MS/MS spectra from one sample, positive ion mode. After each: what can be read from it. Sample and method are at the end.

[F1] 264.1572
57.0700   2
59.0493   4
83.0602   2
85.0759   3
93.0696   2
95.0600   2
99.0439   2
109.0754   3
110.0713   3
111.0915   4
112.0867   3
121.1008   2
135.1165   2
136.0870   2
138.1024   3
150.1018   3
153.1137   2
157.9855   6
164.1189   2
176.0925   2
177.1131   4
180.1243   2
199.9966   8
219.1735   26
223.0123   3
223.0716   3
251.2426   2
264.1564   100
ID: Low-mass fragments fit 153.1137 C7H13N4+, 135.1165 C10H15+, 112.0867 C5H10N3+, 111.0915 C6H11N2+, 99.0439 C5H7O2+, 93.0696 C7H9+, 85.0759 C4H9N2+, 83.0602 C4H7N2+, 59.0493 C3H7O+, 57.0700 C4H9+. Formula: undetermined. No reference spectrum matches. RT = 10.7 min

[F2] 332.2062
58.0654   20 <C3H8N+>
77.0808   9
89.0601   11 <C4H9O2+>
91.0541   52 <C7H7+>
101.0264   10
111.0916   13
112.0869   15
113.0603   13 <C6H9O2+>
133.1578   9
149.0597   100 <C9H9O2+>
151.0979   12
186.1024   12
208.1092   9
228.8770   10
240.2693   17
240.7873   9
267.8872   42
286.8838   14
290.9030   41
291.1218   14
291.2040   17
294.1006   10
321.0162   11
ID: Tentative composition C16H30NO6+. This spectrum alone may not be enough to confirm it. Estimated probability 0.74. RT = 10.7 min

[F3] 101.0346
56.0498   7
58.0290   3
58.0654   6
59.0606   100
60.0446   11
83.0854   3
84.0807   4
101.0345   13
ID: C3H5N2O2+; most likely C3H4N2O2 as [M+H]+. No structure assigned. Much of the strong signal is not assigned to this ion. RT = 10.8 min

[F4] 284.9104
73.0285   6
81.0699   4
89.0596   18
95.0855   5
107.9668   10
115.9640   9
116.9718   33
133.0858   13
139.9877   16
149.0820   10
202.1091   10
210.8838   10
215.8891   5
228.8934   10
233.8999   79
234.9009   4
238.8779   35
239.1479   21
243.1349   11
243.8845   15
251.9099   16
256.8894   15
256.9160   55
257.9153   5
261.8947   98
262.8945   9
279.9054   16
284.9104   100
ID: Likely inorganic or metal-containing ion. Estimated probability 0.80. RT = 10.9 min

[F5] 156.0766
58.0654   7 <C3H8N+>
59.0368   7
59.0606   6 <C2H7N2+>
69.0448   38 <C3H5N2+>
70.0652   10 <C4H8N+>
72.0808   10 <C4H10N+>
83.0603   6 <C4H7N2+>
84.0556   6 <C3H6N3+>
85.0395   5 <C3H5N2O+>
85.0760   8 <C4H9N2+>
97.0652   6
97.0760   20 <C5H9N2+>
98.0474   54
98.0964   10
109.0760   8
110.0712   100 <C5H8N3+>
111.0916   16
112.0870   15 <C5H10N3+>
113.1071   7
114.0662   10 <C4H8N3O+>
114.0913   70
114.1025   22
115.0501   14 <C4H7N2O2+>
115.0947   11
138.1024   17
139.0740   53 <C6H9N3O+•>
139.1227   9
156.0768   9 <C6H10N3O2+ (precursor)>
ID: Tentatively histidine, NC(Cc1c[nH]cn1)C(=O)O (C6H9N3O2, [M+H]+). Estimated probability 0.56. RT = 10.9 min.
Structure candidates for C6H9N3O2 [M+H]+, most likely first: 56% histidine, NC(Cc1c[nH]cn1)C(=O)O; 44% none of these

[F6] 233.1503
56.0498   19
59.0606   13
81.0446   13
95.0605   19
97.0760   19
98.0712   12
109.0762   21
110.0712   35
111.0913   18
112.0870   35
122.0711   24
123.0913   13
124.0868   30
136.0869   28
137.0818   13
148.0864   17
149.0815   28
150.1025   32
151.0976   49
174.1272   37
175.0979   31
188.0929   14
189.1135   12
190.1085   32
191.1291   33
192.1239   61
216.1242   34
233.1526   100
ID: Mass differences fit NH3 to 216.1242, C2H7N to 188.0929. Low-mass fragments fit 174.1272 C12H16N+, 151.0976 C7H11N4+, 150.1025 C8H12N3+, 148.0864 C8H10N3+, 137.0818 C6H9N4+, 136.0869 C7H10N3+, 124.0868 C6H10N3+, 122.0711 C6H8N3+, 112.0870 C5H10N3+, 111.0913 C6H11N2+, 110.0712 C5H8N3+, 98.0712 C4H8N3+, 97.0760 C5H9N2+, 59.0606 C2H7N2+, 56.0498 C3H6N+. Often a marker: 110.0712 (histidine immonium); isomers are possible. Formula: undetermined. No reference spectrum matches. RT = 10.9 min

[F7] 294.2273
57.0701   17 <C4H9+>
59.0494   100 <C3H7O+>
69.9947   6
81.0698   4 <C6H9+>
87.0438   22 <C4H7O2+>
90.9767   21
93.0694   5 <C7H9+>
95.0854   11 <C7H11+>
101.0596   17 <C5H9O2+>
107.0855   3
109.0648   3
109.1009   4
115.1116   16 <C7H15O+>
115.9645   3
119.0855   3
125.0600   4
149.0957   4 <C10H13O+>
153.0905   3
158.9635   12
165.1267   3
173.1535   13 <C10H21O2+>
184.8892   12
209.1170   12
212.0918   4
235.2052   4
248.1617   3
253.1184   11
254.1411   3
ID: Tentative composition C14H32NO5+. Estimated probability 0.82. RT = 10.8 min

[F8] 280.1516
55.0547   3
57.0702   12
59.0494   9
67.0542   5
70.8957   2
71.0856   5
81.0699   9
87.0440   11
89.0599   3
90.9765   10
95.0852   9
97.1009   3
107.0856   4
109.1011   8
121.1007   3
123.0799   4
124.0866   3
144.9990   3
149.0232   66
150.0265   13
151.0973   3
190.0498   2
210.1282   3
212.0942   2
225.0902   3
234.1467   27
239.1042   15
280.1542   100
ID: Mass differences fit CH2O2 to 234.1467. Low-mass fragments fit 124.0866 C6H10N3+, 123.0799 C8H11O+, 109.1011 C8H13+, 107.0856 C8H11+, 95.0852 C7H11+, 87.0440 C4H7O2+, 81.0699 C6H9+, 71.0856 C5H11+, 67.0542 C5H7+, 59.0494 C3H7O+, 57.0702 C4H9+. Candidate ion formulas, none certain: C13H23NNaO4+ (score 0.11, explains 74%). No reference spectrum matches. RT = 10.9 min

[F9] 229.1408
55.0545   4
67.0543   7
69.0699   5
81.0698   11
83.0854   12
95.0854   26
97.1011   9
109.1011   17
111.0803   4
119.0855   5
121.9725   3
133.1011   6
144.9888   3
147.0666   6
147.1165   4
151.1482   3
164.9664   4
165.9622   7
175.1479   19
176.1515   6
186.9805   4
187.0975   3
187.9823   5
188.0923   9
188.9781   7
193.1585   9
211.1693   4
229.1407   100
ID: Formula: undetermined. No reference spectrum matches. RT = 10.9 min

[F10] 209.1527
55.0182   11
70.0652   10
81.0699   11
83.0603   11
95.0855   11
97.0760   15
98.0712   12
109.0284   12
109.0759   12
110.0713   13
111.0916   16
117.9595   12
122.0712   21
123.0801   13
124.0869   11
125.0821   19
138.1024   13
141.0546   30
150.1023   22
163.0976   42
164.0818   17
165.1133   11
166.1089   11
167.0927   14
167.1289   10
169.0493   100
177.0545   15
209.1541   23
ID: Low-mass fragments fit 166.1089 C7H12N5+, 163.0976 C8H11N4+, 150.1023 C8H12N3+, 138.1024 C7H12N3+, 125.0821 C5H9N4+, 124.0869 C6H10N3+, 123.0801 C8H11O+, 122.0712 C6H8N3+, 110.0713 C5H8N3+, 109.0284 C6H5O2+, 98.0712 C4H8N3+, 95.0855 C7H11+, 81.0699 C6H9+, 55.0182 C3H3O+. Formula: undetermined. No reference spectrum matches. RT = 10.7 min

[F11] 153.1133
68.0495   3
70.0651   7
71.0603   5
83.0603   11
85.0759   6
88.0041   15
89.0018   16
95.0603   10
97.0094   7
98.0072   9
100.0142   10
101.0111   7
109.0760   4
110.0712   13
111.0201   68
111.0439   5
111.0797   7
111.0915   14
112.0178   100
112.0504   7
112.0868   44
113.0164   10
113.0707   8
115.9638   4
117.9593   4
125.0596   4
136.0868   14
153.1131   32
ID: Ion formula C7H13N4+; adduct and structure open. Much of the strong signal is not assigned to this ion. RT = 10.9 min

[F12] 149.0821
66.0339   3
67.0291   100 <C3H3N2+>
68.0325   3
68.0495   4
81.0448   3
85.0397   2
105.0334   29
107.0603   11 <C6H7N2+>
108.0565   5 <C5H6N3+>
108.0682   17 <C6H8N2+•>
109.0762   7 <C6H9N2+>
110.0839   4
122.0711   17 <C6H8N3+>
140.0817   6
149.0818   58 <C7H9N4+ (precursor)>
ID: C7H9N4+; most likely C7H8N4 as [M+H]+. No structure assigned. Estimated probability 0.80. RT = 10.9 min.
Structure candidates for C7H8N4 [M+H]+, most likely first: 9% (4,6-Dimethylpyrimidin-2-yl)cyanamide, Cc1cc(C)nc(NC#N)n1; 9% (2,6-dimethylpyrimidin-4-yl)cyanamide, Cc1cc(NC#N)nc(C)n1; 6% 5,7-dimethyl-[1,2,4]triazolo[1,5-a]pyrimidine, Cc1cc(C)n2ncnc2n1; 76% none of these

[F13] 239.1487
67.0543   7 <C5H7+>
73.0282   7 <C3H5O2+>
81.0698   17 <C6H9+>
85.0761   7
89.0597   100 <C4H9O2+>
91.0541   23 <C7H7+>
95.0488   11 <C6H7O+>
95.0851   20 <C7H11+>
105.0335   20 <C7H5O+>
109.0647   11 <C7H9O+>
109.1012   13 <C8H13+>
111.0442   14 <C6H7O2+>
111.0915   7
121.1011   7
130.0864   14
130.1588   7
133.0860   46 <C6H13O3+>
133.1013   7
151.0972   16 <C6H15O4+>
153.0908   14 <C9H13O2+>
163.0750   18
195.1220   11 <C8H19O5+>
197.0812   6
198.0767   30
198.1275   16
198.1846   11
199.0846   13
239.1484   13 <C10H23O6+ (precursor)>
ID: C10H23O6+; most likely C10H22O6 as [M+H]+. No structure assigned. Estimated probability 0.75. RT = 10.9 min.
Structure candidates for C10H22O6 [M+H]+, most likely first: 43% pentaethylene glycol, OCCOCCOCCOCCOCCO; 4% 4-[2-[2-(2-hydroxyethoxy)ethoxy]ethoxy]butane-1,3-diol, OCCOCCOCCOCC(O)CCO; 53% none of these

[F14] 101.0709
56.0497   8 <C3H6N+>
58.0290   3
58.0654   5 <C3H8N+>
59.0606   100 <C2H7N2+>
60.0445   10 <C2H6NO+>
84.0807   4
101.0709   10 <C4H9N2O+ (precursor)>
ID: C4H9N2O+; most likely C4H8N2O as [M+H]+. No structure assigned. Estimated probability 0.80. RT = 10.9 min

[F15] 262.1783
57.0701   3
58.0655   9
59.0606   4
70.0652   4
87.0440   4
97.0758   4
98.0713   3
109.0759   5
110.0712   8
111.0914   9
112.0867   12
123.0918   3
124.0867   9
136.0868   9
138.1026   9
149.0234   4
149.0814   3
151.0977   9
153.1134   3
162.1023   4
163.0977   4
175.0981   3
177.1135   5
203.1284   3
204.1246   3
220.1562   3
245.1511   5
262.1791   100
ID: Mass differences fit NH3 to 245.1511. Low-mass fragments fit 163.0977 C8H11N4+, 153.1134 C7H13N4+, 151.0977 C7H11N4+, 112.0867 C5H10N3+, 111.0914 C6H11N2+, 98.0713 C4H8N3+, 97.0758 C5H9N2+, 87.0440 C4H7O2+, 70.0652 C4H8N+, 59.0606 C2H7N2+, 58.0655 C3H8N+, 57.0701 C4H9+. Often a marker: 70.0652 (proline immonium); isomers are possible. Formula: undetermined. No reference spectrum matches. RT = 10.8 min

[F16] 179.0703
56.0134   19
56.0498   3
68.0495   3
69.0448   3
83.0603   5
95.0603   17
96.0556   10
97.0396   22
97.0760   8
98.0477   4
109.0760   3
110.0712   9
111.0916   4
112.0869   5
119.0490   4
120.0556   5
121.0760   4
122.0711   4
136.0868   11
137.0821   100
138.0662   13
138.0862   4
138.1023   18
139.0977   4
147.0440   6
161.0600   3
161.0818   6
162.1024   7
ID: Tentative composition C10H11O3+. This spectrum alone may not be enough to confirm it. Much of the strong signal is not assigned to this ion. RT = 10.7 min

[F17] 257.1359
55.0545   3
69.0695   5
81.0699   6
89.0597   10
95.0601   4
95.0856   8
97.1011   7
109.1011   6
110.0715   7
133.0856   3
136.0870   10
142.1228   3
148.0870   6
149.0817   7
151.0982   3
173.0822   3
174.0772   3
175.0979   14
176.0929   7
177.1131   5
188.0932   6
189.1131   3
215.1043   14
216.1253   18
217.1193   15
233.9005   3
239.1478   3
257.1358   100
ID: Low-mass fragments fit 151.0982 C7H11N4+, 149.0817 C7H9N4+, 148.0870 C8H10N3+, 136.0870 C7H10N3+, 133.0856 C6H13O3+, 110.0715 C5H8N3+, 97.1011 C7H13+, 95.0856 C7H11+, 95.0601 C5H7N2+, 89.0597 C4H9O2+, 81.0699 C6H9+, 69.0695 C5H9+, 55.0545 C4H7+. Often a marker: 133.0856 (polyethylene glycol unit), 110.0715 (histidine immonium), 89.0597 (polyethylene glycol unit); isomers are possible. Formula: undetermined. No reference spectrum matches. RT = 10.8 min

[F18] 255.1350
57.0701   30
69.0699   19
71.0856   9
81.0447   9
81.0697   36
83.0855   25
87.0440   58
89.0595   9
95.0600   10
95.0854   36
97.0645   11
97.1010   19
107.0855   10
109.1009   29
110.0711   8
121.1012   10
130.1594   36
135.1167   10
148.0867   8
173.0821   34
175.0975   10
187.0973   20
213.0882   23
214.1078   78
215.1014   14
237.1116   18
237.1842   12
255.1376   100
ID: Mass differences fit C3H6 to 213.0882. Low-mass fragments fit 173.0821 C9H9N4+, 148.0867 C8H10N3+, 135.1167 C10H15+, 110.0711 C5H8N3+, 109.1009 C8H13+, 107.0855 C8H11+, 97.1010 C7H13+, 97.0645 C6H9O+, 95.0854 C7H11+, 95.0600 C5H7N2+, 89.0595 C4H9O2+, 87.0440 C4H7O2+, 83.0855 C6H11+, 81.0697 C6H9+, 81.0447 C4H5N2+, 71.0856 C5H11+, 69.0699 C5H9+, 57.0701 C4H9+. Formula: undetermined. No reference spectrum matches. RT = 10.9 min

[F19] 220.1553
56.0498   8 <C3H6N+>
59.0607   12 <C2H7N2+>
83.0603   9 <C4H7N2+>
85.0761   8 <C4H9N2+>
95.0601   8 <C5H7N2+>
97.0759   13 <C5H9N2+>
98.0713   8 <C4H8N3+>
109.0760   14 <C6H9N2+>
110.0713   22 <C5H8N3+>
111.0916   13 <C6H11N2+>
112.0869   23 <C5H10N3+>
122.0709   10 <C6H8N3+>
124.0870   10 <C6H10N3+>
136.0868   23 <C7H10N3+>
137.0821   63 <C6H9N4+>
138.0667   8
138.1023   19 <C7H12N3+>
151.0976   10 <C7H11N4+>
161.0821   14 <C8H9N4+>
162.1023   16 <C9H12N3+>
177.1132   18
178.1087   49 <C8H12N5+>
179.0927   100
179.1277   18
202.1087   10
203.1280   13 <C11H15N4+>
204.1247   9 <C10H14N5+>
220.1555   49 <C11H18N5+ (precursor)>
ID: Tentative composition C11H18N5+. Estimated probability 0.52. RT = 10.8 min

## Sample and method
Source given for the study: built environment
Acquired on: Q Exactive
Study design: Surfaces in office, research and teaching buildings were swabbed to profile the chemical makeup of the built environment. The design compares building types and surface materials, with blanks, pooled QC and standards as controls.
Extract: 50% ethanol
Method: C18 positive ESI Q Exactive Plus
Study: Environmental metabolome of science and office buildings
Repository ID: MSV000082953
